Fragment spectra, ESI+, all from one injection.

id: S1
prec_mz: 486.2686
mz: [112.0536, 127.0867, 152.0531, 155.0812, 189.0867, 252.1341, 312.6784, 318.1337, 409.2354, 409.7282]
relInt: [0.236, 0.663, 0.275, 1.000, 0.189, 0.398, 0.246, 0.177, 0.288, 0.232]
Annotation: Low-mass fragments fit 127.0867 C6H11N2O+. Formula: undetermined. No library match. RT = 2.5 min

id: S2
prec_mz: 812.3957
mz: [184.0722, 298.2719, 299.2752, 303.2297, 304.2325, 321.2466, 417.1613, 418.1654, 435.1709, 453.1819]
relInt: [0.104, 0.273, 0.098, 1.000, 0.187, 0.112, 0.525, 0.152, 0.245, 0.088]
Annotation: Formula: undetermined. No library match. RT = 5.4 min

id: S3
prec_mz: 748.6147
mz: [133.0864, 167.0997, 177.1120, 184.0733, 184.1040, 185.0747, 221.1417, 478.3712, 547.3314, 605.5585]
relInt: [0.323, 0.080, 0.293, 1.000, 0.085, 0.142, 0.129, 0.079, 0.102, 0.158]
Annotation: Low-mass fragments fit 133.0864 C6H13O3+. Commonly read as 133.0864 (polyethylene glycol unit), though other structures fit. Formula: undetermined. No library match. RT = 7.0 min

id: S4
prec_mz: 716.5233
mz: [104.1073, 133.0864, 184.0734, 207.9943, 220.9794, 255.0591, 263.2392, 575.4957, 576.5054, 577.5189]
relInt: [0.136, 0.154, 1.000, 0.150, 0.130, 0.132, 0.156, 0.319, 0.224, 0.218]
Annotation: Ion formula probably C39H75NO8P+. Class: Glycerophospholipids. Estimated probability 0.78. RT = 7.3 min.
Peak formulas, by exact mass: 577.5189 C37H69O4+; 184.0734 C5H15NO4P+; 104.1073 C5H14NO+

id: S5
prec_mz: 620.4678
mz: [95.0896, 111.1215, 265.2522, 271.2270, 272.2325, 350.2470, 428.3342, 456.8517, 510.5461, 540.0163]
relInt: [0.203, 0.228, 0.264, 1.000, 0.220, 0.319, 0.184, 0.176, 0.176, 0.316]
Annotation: Formula: undetermined. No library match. RT = 7.4 min

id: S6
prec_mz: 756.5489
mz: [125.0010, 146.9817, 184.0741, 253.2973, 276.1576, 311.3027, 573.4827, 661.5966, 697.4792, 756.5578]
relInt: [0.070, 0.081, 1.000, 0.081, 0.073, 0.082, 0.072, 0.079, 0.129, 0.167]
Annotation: Tentatively the lipid PC 34:3 (C42H78NO8P, [M+H]+). Estimated probability 0.57. RT = 10.0 min.
Peak formulas, by exact mass: 756.5578 C42H79NO8P+ precursor; 697.4792 C39H70O8P+ loss of C3H9N; 276.1576 C16H22NO3+; 184.0741 C5H15NO4P+

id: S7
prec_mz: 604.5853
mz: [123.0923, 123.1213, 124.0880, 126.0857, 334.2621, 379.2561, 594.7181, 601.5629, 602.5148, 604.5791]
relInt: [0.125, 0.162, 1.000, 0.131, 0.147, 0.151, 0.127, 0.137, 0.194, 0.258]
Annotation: Low-mass fragments fit 123.0923 C7H11N2+. Formula: undetermined. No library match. RT = 10.0 min

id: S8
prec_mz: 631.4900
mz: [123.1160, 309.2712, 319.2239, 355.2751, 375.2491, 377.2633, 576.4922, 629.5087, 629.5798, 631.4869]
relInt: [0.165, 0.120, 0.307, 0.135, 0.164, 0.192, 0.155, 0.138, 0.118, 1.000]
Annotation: Low-mass fragments fit 123.1160 C9H15+. Formula: undetermined. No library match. RT = 10.6 min

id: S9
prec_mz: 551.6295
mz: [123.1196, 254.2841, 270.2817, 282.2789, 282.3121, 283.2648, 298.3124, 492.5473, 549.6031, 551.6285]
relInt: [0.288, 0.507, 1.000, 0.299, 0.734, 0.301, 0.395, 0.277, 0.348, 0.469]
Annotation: Formula: undetermined. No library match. RT = 10.9 min

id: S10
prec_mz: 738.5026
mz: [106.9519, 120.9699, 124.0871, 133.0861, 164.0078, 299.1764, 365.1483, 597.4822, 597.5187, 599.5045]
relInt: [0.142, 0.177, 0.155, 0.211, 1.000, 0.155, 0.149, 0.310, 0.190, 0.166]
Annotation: Ion formula probably C39H74NNaO8P+. Estimated probability 0.57. RT = 11.4 min.
Peak formulas, by exact mass: 597.5187 C38H70NaO3+; 597.4822 C37H66NaO4+; 164.0078 C2H8NNaO4P+; 106.9519 CO4P+

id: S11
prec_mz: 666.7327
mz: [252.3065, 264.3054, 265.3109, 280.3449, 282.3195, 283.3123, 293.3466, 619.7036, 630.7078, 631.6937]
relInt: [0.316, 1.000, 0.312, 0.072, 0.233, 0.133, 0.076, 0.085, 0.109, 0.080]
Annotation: Neutral losses: 2 H2O to 630.7078. Formula: undetermined. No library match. RT = 12.1 min

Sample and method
Organism listed for the study: Pseudomonas aeruginosa group
Instrument: maXis
Study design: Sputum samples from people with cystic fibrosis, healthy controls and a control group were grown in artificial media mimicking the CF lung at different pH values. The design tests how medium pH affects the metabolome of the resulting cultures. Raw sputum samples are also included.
Material: sputum culture in artificial CF medium
Setting: pH 6
Health: cystic fibrosis
Project: WinCF pH Experiments
